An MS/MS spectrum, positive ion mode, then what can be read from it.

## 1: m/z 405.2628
(63.073 61)|(67.055 110) C5H7+|(69.070 107) C5H9+|(81.070 290) C6H9+|(85.066 110) C5H9O+|(89.866 65)|(95.086 408) C7H11+|(105.070 88) C8H9+|(107.086 128) C8H11+|(109.101 336) C8H13+|(117.070 80) C9H9+|(119.086 160) C9H11+|(121.101 158) C9H13+|(123.080 102) C8H11O+|(133.101 106) C10H13+|(135.080 84) C9H11O+|(145.101 135) C11H13+|(147.117 155) C11H15+|(157.102 97)|(159.118 108) C12H15+|(160.079 64)|(183.118 87) C14H15+|(185.133 117) C14H17+|(187.148 146) C14H19+|(225.127 83)|(323.237 124) C23H31O+ (CH6O4 lost)|(333.221 452) C24H29O+ (H8O4 lost)|(341.246 102)|(351.232 999) C24H31O2+ (3 H2O lost)|(369.243 400) C24H33O3+ (2 H2O lost)|(372.825 81)|(405.263 534) precursor
Which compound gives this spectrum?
C24H37O5+; most likely C24H36O5 as [M+H]+. No structure assigned. Confidence 0.82. RT 5.4 min.
Possible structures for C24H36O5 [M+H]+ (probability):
- 3alpha-Hydroxy-1,7-dioxo-5beta-cholan-24-oic Acid, CC(CCC(=O)O)C1CCC2C3C(=O)CC4CC(O)CC(=O)C4(C)C3CCC12C 0.06
- 2beta,3beta-Dihydroxy-6-oxo-5alpha-chol-7-en-24-oic acid, CC(CCC(=O)O)C1CCC2C3=CC(=O)C4CC(O)C(O)CC4(C)C3CCC21C 0.04
- CC1(O)CCC2(C)C3CCC4(C)C(C5=CC(=O)OC5)CCC4(O)C3CCC2(O)C1 0.04
- 6,7-diketolithocholic acid, CC(CCC(=O)O)C1CCC2C3C(=O)C(=O)C4CC(O)CCC4(C)C3CCC12C 0.04
- something else 0.82

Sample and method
Species: Mus musculus
Instrument: Q Exactive
Strain: C57BL/6N
Latitude and longitude as deposited: 42.06 N, 87.67 W
Method: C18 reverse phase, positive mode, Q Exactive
Treatment: MV
Extract: methanol-water (1:1)
Time: post stress
Sleep: ad libitum
Material: stool
Dataset: ONR Primary - Stool
Tags: sleep, GNPS, ONR, Stool, Metabolomics
MassIVE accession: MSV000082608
